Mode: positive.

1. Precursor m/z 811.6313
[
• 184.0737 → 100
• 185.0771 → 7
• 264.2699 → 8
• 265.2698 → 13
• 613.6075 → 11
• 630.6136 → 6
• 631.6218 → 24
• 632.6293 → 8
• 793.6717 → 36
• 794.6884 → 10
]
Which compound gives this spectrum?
Ion formula probably C46H88N2O7P+. Confidence 0.65. tR 1.6 min.

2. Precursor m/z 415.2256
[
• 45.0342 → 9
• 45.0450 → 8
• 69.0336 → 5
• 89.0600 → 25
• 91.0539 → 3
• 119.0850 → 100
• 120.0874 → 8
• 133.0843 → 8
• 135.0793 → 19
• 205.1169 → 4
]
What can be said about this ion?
By mass alone: 119.0850 C9H11+, 89.0600 C4H9O2+, 45.0342 C2H5O+. Formula: undetermined. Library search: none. tR 1.7 min.

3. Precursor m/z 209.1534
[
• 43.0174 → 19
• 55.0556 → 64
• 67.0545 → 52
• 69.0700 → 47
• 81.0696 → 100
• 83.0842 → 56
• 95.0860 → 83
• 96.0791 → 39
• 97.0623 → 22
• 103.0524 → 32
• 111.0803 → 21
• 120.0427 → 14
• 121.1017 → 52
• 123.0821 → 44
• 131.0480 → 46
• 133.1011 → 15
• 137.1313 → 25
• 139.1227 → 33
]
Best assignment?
Likely formula C13H20O2 ([M+H]+, ion C13H21O2+). Confidence 0.80. tR 1.8 min.
Chance of each structure for C13H20O2 [M+H]+: CC(=O)C=CC12OC1(C)CCCC2(C)C 47%; something else 53%

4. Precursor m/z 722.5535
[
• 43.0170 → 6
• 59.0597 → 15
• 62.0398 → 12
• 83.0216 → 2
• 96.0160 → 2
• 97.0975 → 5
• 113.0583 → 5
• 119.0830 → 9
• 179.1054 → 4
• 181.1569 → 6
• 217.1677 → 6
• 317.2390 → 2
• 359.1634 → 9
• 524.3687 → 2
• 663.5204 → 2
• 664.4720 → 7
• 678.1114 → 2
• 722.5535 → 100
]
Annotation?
Ion formula C40H77NNaO8+; adduct and structure open. Another ion of the same compound would help confirm this. tR 1.8 min.

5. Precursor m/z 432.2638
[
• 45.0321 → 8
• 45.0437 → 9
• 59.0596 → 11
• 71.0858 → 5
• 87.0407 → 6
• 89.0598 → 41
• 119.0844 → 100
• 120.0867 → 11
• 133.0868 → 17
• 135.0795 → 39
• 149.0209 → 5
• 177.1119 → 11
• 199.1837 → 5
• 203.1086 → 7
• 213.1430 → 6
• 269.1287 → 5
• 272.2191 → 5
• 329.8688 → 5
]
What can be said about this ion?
By mass alone: 89.0598 C4H9O2+, 59.0596 C2H7N2+. Formula: undetermined. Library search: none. tR 1.8 min.

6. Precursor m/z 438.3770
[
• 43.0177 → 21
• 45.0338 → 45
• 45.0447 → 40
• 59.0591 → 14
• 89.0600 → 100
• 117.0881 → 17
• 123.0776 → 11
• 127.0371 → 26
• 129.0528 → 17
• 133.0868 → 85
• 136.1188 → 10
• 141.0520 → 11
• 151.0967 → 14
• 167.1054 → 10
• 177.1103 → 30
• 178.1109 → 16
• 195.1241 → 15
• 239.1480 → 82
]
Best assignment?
Fragment formulas: 239.1480 C10H23O6+, 45.0338 C2H5O+. Tentatively 2-[2-[2-[2-(2-tridecoxyethoxy)ethoxy]ethoxy]ethoxy]ethanol, CCCCCCCCCCCCCOCCOCCOCCOCCOCCO or a related isomer (C23H48O6, [M+NH4]+). Confidence 0.51. tR 1.9 min.
Chance of each structure for C23H48O6 [M+NH4]+: 2-[2-[2-[2-(2-tridecoxyethoxy)ethoxy]ethoxy]ethoxy]ethanol, CCCCCCCCCCCCCOCCOCCOCCOCCOCCO 18%; CCCCCCCCCCCC(C)OCCOCCOCCOCCOCCO (in silico) 5%; something else 77%

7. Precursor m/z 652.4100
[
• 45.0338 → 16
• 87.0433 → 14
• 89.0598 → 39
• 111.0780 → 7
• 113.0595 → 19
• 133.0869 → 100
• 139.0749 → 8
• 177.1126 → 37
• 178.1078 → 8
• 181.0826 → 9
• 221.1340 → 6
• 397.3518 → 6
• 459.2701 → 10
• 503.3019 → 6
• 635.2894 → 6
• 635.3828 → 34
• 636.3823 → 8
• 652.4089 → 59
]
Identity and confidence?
Neutral losses: NH3 to 635.3828. Fragment formulas: 133.0869 C6H13O3+, 89.0598 C4H9O2+. [M+NH4]+ of C28H58O15, probably HO-PEG14-OH, OCCOCCOCCOCCOCCOCCOCCOCCOCCOCCOCCOCCOCCOCCO. Confidence 0.79. tR 1.9 min.
Chance of each structure for C28H58O15 [M+NH4]+: HO-PEG14-OH, OCCOCCOCCOCCOCCOCCOCCOCCOCCOCCOCCOCCOCCOCCO 79%; something else 21%

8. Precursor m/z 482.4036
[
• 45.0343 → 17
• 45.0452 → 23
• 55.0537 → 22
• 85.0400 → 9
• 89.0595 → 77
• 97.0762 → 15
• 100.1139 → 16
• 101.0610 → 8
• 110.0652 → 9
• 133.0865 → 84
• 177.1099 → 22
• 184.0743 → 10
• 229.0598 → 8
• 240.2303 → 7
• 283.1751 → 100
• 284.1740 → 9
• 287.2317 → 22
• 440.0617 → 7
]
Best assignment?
By mass alone: 133.0865 C6H13O3+, 97.0762 C5H9N2+, 89.0595 C4H9O2+, 85.0400 C3H5N2O+, 55.0537 C4H7+, 45.0343 C2H5O+. Formula: undetermined. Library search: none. tR 1.9 min.

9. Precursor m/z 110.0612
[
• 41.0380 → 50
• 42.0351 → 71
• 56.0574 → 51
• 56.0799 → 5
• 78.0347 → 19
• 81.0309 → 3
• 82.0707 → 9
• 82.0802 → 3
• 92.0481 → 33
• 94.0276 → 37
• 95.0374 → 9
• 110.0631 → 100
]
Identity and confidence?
Neutral losses: CH4O to 78.0347. By mass alone: 78.0347 C5H4N+, 41.0380 C3H5+. Formula: undetermined. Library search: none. tR 1.9 min.

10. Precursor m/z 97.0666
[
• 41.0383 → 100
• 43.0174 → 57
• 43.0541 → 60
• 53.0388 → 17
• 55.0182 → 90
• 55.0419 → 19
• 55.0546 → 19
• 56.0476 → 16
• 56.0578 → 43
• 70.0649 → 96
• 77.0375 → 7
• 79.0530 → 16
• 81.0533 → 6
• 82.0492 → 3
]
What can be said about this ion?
By mass alone: 55.0546 C4H7+, 55.0182 C3H3O+, 53.0388 C4H5+, 43.0541 C3H7+. Formula: undetermined. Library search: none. tR 2.0 min.

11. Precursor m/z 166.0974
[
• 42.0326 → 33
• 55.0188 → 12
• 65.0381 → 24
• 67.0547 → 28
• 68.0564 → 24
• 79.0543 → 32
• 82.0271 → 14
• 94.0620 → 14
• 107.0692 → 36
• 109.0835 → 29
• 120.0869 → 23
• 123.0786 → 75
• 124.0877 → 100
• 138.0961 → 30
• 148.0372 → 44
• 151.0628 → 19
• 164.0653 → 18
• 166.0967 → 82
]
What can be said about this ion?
Neutral losses: C2H2O to 124.0877. Assigned ions: 79.0543 C6H7+, 67.0547 C5H7+, 42.0326 C2H4N+. Likely formula C8H11N3O ([M+H]+, ion C8H12N3O+). tR 2.0 min.

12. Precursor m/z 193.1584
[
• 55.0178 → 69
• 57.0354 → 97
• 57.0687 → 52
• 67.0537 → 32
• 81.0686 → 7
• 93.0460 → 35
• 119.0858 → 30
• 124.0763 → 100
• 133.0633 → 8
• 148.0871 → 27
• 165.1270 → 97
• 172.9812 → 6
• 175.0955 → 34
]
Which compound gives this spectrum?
Neutral losses: C2H4 to 165.1270. Ion formula probably C13H21O+. tR 2.1 min.

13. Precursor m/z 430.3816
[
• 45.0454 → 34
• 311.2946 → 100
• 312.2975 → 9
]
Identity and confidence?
Candidate ion formulas, none certain: C27H48N3O+ (score 0.17, explains 67%). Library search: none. tR 2.1 min.

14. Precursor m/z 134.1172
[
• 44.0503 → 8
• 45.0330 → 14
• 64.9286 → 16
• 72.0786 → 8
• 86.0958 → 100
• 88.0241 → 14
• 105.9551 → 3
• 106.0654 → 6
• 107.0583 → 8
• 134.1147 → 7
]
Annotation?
Likely formula C6H15NO2 ([M+H]+, ion C6H16NO2+). A better scan would help confirm this. Confidence 0.90. tR 2.1 min.

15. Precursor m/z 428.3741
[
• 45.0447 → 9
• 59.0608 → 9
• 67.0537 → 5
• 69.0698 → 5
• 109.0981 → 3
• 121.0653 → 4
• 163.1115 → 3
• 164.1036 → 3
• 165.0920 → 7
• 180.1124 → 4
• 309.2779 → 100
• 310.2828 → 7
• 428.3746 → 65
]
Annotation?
Fragments: 309.2779 C20H37O2+, 165.0920 C10H13O2+, 69.0698 C5H9+. Ion formula probably C25H50NO4+. Confidence 0.85. tR 2.1 min.

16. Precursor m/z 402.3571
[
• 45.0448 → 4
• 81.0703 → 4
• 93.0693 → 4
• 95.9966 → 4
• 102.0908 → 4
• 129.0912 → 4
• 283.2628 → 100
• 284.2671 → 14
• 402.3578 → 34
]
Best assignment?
Candidate ion formulas, none certain: C23H48NO4+ (score 0.66, explains 56%). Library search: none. tR 2.2 min.

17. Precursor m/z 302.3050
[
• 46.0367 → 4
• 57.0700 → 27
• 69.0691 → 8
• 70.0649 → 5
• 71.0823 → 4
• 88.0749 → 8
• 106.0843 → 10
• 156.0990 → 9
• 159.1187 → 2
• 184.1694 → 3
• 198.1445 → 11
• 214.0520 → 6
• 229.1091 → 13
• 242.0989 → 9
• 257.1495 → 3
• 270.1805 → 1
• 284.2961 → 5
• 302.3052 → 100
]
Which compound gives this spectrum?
Likely formula C18H39NO2 ([M+H]+, ion C18H40NO2+). tR 2.3 min.

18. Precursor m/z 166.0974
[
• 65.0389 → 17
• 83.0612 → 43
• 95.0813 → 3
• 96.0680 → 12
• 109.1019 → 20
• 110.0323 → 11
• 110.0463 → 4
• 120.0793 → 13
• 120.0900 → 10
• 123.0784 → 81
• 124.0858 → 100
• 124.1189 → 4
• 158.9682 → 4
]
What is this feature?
Neutral losses: C2H2O to 124.0858. Assigned ions: 124.0858 C6H10N3+, 83.0612 C4H7N2+, 65.0389 C5H5+. Likely formula C8H11N3O ([M+H]+, ion C8H12N3O+). Confidence 0.87. tR 2.5 min.

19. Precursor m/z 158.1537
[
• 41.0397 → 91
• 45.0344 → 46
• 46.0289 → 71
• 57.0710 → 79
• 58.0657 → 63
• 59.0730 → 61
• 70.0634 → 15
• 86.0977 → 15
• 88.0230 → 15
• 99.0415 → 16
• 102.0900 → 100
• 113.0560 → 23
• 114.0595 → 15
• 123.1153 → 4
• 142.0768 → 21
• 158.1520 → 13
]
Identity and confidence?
Neutral losses: C4H8 to 102.0900. Peaks explained: 102.0900 C5H12NO+, 58.0657 C3H8N+, 57.0710 C4H9+, 46.0289 CH4NO+, 45.0344 C2H5O+, 41.0397 C3H5+. Likely formula C9H19NO ([M+H]+, ion C9H20NO+). Confidence 0.88. tR 2.5 min.

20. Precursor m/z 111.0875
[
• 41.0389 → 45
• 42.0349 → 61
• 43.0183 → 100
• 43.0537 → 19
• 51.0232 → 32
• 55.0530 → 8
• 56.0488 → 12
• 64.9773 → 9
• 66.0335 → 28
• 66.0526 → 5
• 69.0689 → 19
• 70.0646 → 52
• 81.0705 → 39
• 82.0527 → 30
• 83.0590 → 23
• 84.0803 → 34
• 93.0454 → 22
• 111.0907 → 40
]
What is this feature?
By mass alone: 43.0537 C3H7+. Formula: undetermined. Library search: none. tR 2.5 min.

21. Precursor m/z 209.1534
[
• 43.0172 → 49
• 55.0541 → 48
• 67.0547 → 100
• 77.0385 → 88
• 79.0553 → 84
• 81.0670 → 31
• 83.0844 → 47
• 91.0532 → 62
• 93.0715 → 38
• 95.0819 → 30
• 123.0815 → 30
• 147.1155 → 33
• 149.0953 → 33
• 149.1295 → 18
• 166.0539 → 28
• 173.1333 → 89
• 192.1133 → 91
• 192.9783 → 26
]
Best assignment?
Likely formula C13H20O2 ([M+H]+, ion C13H21O2+). Confidence 0.84. tR 2.5 min.

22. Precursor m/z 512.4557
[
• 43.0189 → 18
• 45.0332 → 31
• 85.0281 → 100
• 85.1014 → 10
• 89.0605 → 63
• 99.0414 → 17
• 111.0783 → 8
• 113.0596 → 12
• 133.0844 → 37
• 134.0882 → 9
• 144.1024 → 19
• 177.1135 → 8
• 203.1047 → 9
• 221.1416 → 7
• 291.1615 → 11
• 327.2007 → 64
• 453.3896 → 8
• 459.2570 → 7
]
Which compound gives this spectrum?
By mass alone: 144.1024 C7H14NO2+, 89.0605 C4H9O2+, 85.1014 C6H13+, 85.0281 C4H5O2+, 45.0332 C2H5O+, 43.0189 C2H3O+. Formula: undetermined. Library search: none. tR 2.5 min.

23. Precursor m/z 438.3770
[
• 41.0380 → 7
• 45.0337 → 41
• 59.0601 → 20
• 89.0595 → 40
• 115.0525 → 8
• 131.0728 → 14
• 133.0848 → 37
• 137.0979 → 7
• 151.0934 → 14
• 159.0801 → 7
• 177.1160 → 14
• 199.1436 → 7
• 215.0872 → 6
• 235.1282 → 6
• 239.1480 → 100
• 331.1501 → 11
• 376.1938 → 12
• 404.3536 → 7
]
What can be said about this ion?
By mass alone: 89.0595 C4H9O2+, 59.0601 C2H7N2+, 45.0337 C2H5O+, 41.0380 C3H5+. Formula: undetermined. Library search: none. tR 2.6 min.

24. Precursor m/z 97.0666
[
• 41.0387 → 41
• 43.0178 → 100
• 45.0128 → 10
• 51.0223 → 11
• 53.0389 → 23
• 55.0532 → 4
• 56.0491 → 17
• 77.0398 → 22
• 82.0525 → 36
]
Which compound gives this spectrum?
Ion formula probably C6H9O+. Confidence 0.69. tR 2.6 min.
Chance of each structure for C6H8O [M+H]+: 2,5-Dimethylfuran, Cc1ccc(C)o1 14%; something else 86%

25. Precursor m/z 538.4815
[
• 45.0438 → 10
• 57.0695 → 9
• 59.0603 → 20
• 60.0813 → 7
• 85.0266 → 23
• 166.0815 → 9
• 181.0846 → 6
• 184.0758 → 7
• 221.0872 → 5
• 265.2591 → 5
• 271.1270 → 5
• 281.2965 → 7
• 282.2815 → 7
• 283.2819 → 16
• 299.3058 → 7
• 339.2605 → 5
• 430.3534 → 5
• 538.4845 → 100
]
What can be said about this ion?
By mass alone: 60.0813 C3H10N+, 59.0603 C2H7N2+, 57.0695 C4H9+. Formula: undetermined. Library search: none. tR 2.6 min.

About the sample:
Sample origin: Homo sapiens
Mass spectrometer: 6545 Q-TOF LC/MS
Dose: 2 uL injection
Dataset: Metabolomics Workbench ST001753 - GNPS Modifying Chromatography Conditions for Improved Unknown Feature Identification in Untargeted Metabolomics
